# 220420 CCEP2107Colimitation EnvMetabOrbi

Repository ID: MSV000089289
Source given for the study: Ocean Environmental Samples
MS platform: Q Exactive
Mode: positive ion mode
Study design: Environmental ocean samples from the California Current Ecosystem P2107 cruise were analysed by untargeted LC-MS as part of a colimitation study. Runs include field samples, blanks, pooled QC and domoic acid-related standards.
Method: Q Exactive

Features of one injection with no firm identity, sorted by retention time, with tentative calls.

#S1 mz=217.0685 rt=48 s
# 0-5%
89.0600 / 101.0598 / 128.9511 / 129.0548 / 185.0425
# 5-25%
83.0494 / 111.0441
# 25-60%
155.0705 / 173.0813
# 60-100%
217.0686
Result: Ion C7H14NaO6+, likely [M+Na]+ of C7H14O6; structure open.

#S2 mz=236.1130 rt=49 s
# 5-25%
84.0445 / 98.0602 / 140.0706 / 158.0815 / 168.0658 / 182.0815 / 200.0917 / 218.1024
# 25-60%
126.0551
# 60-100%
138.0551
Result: [M+H]+ of C9H17NO6; probably Methyl 2-acetamido-2-deoxy-glucopyranoside, COC1OC(CO)C(O)C(O)C1NC(C)=O or a near isomer. Likely class: Organooxygen compounds. Estimated probability 0.76.
Peak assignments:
  84.0445 = C4H6NO+
  98.0602 = C5H8NO+
  126.0551 = C6H8NO2+
  138.0551 = C7H8NO2+ (loss of C2H10O4)
  140.0706 = C7H10NO2+ (loss of C2H8O4)
  158.0815 = C7H12NO3+ (loss of C2H6O3)
  168.0658 = C8H10NO3+ (loss of CH8O3)
  182.0815 = C9H12NO3+ (loss of 3 H2O)
  200.0917 = C9H14NO4+ (loss of 2 H2O)
  218.1024 = C9H16NO5+ (loss of H2O)

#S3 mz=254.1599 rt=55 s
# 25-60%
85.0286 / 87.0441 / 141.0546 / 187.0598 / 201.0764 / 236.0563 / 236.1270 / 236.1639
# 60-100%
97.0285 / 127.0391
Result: Tentative composition C10H24NO6+. The call may need more than this one scan. Estimated probability 0.60.
Peak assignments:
  85.0286 = C4H5O2+
  87.0441 = C4H7O2+
  97.0285 = C5H5O2+
  127.0391 = C6H7O3+
  141.0546 = C7H9O3+
Chance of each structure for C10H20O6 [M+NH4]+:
  O=CCOCCOCCOCCOCCO (0.13)
  OCCOCCOCCOCC1OCCO1 (in silico) (0.05)
  none of these (0.82)

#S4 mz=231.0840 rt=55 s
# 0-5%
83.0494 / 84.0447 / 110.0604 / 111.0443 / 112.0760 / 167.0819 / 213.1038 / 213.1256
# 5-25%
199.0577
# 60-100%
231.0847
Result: Losses from the precursor: CH4O to 199.0577. Low-mass fragments fit 167.0819 C8H11N2O2+, 112.0760 C6H10NO+, 110.0604 C6H8NO+, 84.0447 C4H6NO+.

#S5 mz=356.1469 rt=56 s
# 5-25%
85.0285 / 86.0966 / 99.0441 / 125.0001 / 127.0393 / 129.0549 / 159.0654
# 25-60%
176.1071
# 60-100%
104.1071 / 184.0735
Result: A weak lead: LPC 5:1;O, C13H26NO8P, [M+H]+. Estimated probability 0.58.
Peak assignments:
  85.0285 = C4H5O2+
  86.0966 = C5H12N+
  99.0441 = C5H7O2+
  104.1071 = C5H14NO+
  125.0001 = C2H6O4P+
  127.0393 = C6H7O3+
  129.0549 = C6H9O3+
  159.0654 = C7H11O4+
  176.1071 = C11H14NO+
  184.0735 = C5H15NO4P+

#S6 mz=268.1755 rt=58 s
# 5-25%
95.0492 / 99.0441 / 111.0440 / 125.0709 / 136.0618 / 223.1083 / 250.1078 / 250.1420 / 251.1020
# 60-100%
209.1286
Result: Tentative composition C11H26NO6+. The call may need more than this one scan.

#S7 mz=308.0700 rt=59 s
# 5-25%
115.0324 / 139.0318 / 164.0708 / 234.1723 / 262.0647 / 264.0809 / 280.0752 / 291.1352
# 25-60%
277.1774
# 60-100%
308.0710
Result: Ion C13H14N3O4S+, likely [M+H]+ of C13H13N3O4S; structure open. Estimated probability 0.78.
Peak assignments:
  115.0324 = C4H7N2S+
  139.0318 = C6H7N2S+
  164.0708 = C9H10NO2+
  262.0647 = C12H12N3O2S+ (loss of CH2O2)
  264.0809 = C12H14N3O2S+ (loss of CO2)
  280.0752 = C12H14N3O3S+ (loss of CO)
  308.0710 = precursor

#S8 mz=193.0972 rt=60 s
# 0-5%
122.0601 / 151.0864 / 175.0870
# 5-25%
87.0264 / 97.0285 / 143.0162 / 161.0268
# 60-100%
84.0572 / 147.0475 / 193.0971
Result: Tentative composition C10H13N2O2+.

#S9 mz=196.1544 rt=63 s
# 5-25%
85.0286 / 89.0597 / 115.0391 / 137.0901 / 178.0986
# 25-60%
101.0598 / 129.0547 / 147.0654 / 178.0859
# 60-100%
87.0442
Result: Ion C8H22NO4+, likely [M+NH4]+ of C8H18O4; structure open.

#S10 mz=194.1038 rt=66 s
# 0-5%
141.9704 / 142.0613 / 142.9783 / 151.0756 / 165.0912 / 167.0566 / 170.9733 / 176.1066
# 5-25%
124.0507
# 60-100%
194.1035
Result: Ion C8H12N5O+, likely [M+H]+ of C8H11N5O; structure open.

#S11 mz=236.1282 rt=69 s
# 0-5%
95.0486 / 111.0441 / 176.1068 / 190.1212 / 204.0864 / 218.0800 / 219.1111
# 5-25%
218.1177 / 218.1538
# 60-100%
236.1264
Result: Losses from the precursor: H2O to 218.1177, C2H4O2 to 176.1068. Low-mass fragments fit 111.0441 C6H7O2+.

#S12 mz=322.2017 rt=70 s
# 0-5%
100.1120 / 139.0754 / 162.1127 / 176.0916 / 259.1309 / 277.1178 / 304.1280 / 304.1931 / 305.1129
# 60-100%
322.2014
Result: Tentative composition C18H28NO4+. Estimated probability 0.66.
Peak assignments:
  100.1120 = C6H14N+
  139.0754 = C8H11O2+
  162.1127 = C7H16NO3+
  176.0916 = C7H14NO4+
  322.2014 = precursor

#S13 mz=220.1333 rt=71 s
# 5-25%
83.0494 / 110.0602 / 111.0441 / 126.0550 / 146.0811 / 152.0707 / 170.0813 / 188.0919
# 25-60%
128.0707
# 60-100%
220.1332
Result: Ion C13H18NO2+, likely [M+H]+ of C13H17NO2; structure open. Estimated probability 0.78.
Peak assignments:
  83.0494 = C5H7O+
  110.0602 = C6H8NO+
  111.0441 = C6H7O2+
  126.0550 = C6H8NO2+ (loss of C7H10)
  128.0707 = C6H10NO2+ (loss of C7H8)
  152.0707 = C8H10NO2+ (loss of C5H8)
  220.1332 = precursor

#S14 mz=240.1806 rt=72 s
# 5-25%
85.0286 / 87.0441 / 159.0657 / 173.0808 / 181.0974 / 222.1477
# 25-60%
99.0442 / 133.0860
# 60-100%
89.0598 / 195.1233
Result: Ion C10H26NO5+, likely [M+NH4]+ of C10H22O5; structure open. Estimated probability 0.89.
Peak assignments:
  85.0286 = C4H5O2+
  87.0441 = C4H7O2+
  89.0598 = C4H9O2+
  99.0442 = C5H7O2+
  195.1233 = C8H19O5+ (loss of C2H7N)

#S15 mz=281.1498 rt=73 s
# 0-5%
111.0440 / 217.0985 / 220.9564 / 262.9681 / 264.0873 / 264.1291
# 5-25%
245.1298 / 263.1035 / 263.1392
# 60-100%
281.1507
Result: Ion C14H21N2O4+, likely [M+H]+ of C14H20N2O4; structure open.

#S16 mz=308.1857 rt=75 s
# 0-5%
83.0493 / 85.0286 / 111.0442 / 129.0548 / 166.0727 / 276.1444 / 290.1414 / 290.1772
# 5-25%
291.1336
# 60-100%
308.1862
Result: Tentative composition C17H26NO4+.

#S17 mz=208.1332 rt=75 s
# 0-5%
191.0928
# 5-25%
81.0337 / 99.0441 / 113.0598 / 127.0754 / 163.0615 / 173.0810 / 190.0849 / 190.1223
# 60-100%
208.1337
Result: Composition C12H18NO2+; not identified further. Estimated probability 1.00.
Peak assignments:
  81.0337 = C5H5O+
  99.0441 = C5H7O2+
  113.0598 = C6H9O2+ (loss of C6H9N)
  127.0754 = C7H11O2+ (loss of C5H7N)
  190.1223 = C12H16NO+ (loss of H2O)
  208.1337 = precursor

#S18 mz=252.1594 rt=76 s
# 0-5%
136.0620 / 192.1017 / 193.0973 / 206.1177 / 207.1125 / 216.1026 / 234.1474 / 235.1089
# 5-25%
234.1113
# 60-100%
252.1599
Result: Tentative composition C14H22NO3+.

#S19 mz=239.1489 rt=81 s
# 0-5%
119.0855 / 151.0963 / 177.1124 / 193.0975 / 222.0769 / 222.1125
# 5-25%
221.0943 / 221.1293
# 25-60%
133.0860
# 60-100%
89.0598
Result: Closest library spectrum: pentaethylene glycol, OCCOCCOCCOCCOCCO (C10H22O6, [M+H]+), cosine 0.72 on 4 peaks; too weak to name it. Formula candidates: C10H23O6+, score 0.53. If right, neutral C10H22O6, [M+H]+. Low-mass fragments fit 89.0598 C4H9O2+.

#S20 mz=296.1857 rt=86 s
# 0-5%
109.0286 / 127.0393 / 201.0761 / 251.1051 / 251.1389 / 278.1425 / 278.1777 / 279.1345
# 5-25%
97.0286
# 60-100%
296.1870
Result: Tentative composition C16H26NO4+. Estimated probability 0.83.
Peak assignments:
  97.0286 = C5H5O2+
  109.0286 = C6H5O2+
  127.0393 = C6H7O3+
  296.1870 = precursor

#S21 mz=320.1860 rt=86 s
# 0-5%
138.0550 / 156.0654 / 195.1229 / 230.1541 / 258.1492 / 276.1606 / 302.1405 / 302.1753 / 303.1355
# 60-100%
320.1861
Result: Ion C18H26NO4+, likely [M+H]+ of C18H25NO4; structure open. Estimated probability 0.70.
Peak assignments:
  138.0550 = C7H8NO2+
  156.0654 = C7H10NO3+
  230.1541 = C15H20NO+ (loss of C3H6O3)
  258.1492 = C16H20NO2+ (loss of C2H6O2)
  276.1606 = C16H22NO3+ (loss of C2H4O)
  302.1753 = C18H24NO3+ (loss of H2O)
  320.1861 = precursor

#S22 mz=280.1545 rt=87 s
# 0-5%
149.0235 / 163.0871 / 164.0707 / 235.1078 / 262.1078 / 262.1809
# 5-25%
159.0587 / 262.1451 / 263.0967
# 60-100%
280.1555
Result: Composition C15H22NO4+; not identified further.

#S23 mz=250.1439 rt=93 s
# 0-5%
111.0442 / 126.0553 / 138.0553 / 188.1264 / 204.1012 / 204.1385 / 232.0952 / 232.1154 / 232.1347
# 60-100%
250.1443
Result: Composition C14H20NO3+; not identified further. Estimated probability 0.99.
Peak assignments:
  111.0442 = C6H7O2+
  126.0553 = C6H8NO2+
  138.0553 = C7H8NO2+
  204.1012 = C12H14NO2+ (loss of C2H6O)
  204.1385 = C13H18NO+ (loss of CH2O2)
  250.1443 = precursor

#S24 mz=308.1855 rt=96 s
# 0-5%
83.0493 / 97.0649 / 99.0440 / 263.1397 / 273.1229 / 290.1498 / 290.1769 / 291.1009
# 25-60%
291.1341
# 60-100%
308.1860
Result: Tentative composition C17H26NO4+. A better scan would help confirm this.

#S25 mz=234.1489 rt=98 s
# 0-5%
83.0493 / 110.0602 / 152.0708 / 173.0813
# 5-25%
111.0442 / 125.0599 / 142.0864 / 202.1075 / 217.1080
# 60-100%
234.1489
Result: Composition C14H20NO2+; not identified further. A better scan would help confirm this. Estimated probability 0.98.
Peak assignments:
  83.0493 = C5H7O+
  110.0602 = C6H8NO+
  111.0442 = C6H7O2+
  125.0599 = C7H9O2+
  142.0864 = C7H12NO2+ (loss of C7H8)
  152.0708 = C8H10NO2+ (loss of C6H10)
  234.1489 = precursor

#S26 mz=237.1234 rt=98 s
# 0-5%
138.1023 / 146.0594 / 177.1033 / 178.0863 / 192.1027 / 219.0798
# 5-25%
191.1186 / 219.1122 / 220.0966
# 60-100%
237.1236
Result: Ion C12H17N2O3+, likely [M+H]+ of C12H16N2O3; structure open. Estimated probability 0.81.
Peak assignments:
  146.0594 = C9H8NO+ (loss of C3H9NO2)
  177.1033 = C10H13N2O+ (loss of C2H4O2)
  178.0863 = C10H12NO2+ (loss of C2H5NO)
  191.1186 = C11H15N2O+ (loss of CH2O2)
  192.1027 = C11H14NO2+ (loss of CH3NO)
  219.1122 = C12H15N2O2+ (loss of H2O)
  220.0966 = C12H14NO3+ (loss of NH3)
  237.1236 = precursor

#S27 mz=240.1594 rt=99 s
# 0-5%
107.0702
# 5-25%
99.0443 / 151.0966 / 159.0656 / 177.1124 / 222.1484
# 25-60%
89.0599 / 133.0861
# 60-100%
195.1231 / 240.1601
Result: Tentative composition C13H22NO3+. A better scan would help confirm this.

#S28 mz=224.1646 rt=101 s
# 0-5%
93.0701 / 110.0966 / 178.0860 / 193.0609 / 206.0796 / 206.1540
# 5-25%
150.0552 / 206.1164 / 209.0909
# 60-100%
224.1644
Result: Tentative composition C13H22NO2+. The call may need more than this one scan.

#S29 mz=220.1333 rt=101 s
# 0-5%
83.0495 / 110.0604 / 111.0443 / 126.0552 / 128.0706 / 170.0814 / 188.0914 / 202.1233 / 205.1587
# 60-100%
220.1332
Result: Composition C13H18NO2+; not identified further. May be an in-source fragment. Estimated probability 0.93.
Peak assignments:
  83.0495 = C5H7O+
  110.0604 = C6H8NO+
  111.0443 = C6H7O2+
  126.0552 = C6H8NO2+ (loss of C7H10)
  128.0706 = C6H10NO2+ (loss of C7H8)
  202.1233 = C13H16NO+ (loss of H2O)
  220.1332 = precursor

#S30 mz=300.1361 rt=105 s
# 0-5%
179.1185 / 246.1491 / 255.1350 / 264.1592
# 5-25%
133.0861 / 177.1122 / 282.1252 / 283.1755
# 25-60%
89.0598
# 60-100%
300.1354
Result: Losses from the precursor: H2O to 282.1252, HCl to 264.1592. Low-mass fragments fit 89.0598 C4H9O2+.

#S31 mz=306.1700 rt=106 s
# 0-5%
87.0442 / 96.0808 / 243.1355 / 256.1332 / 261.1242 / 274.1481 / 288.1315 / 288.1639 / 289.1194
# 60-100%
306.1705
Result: Tentative composition C17H24NO4+.

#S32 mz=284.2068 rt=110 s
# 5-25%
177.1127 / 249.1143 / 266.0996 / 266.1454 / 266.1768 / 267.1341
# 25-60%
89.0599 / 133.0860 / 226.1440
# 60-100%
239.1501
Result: Ion C12H30NO6+, likely [M+NH4]+ of C12H26O6; structure open. Estimated probability 0.87.
Peak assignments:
  89.0599 = C4H9O2+
  239.1501 = C10H23O6+ (loss of C2H7N)
Chance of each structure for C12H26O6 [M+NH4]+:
  3,6,9,12,15-Pentaoxaheptadecan-1-ol, CCOCCOCCOCCOCCOCCO (0.41)
  none of these (0.59)

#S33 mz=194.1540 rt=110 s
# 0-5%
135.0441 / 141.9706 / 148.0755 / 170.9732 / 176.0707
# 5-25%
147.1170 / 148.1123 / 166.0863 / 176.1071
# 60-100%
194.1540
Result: Ion C12H20NO+, likely [M+H]+ of C12H19NO; structure open.

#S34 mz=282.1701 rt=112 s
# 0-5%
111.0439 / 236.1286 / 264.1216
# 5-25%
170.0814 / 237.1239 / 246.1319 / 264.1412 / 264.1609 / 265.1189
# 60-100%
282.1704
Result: Ion C15H24NO4+, likely [M+H]+ of C15H23NO4; structure open.
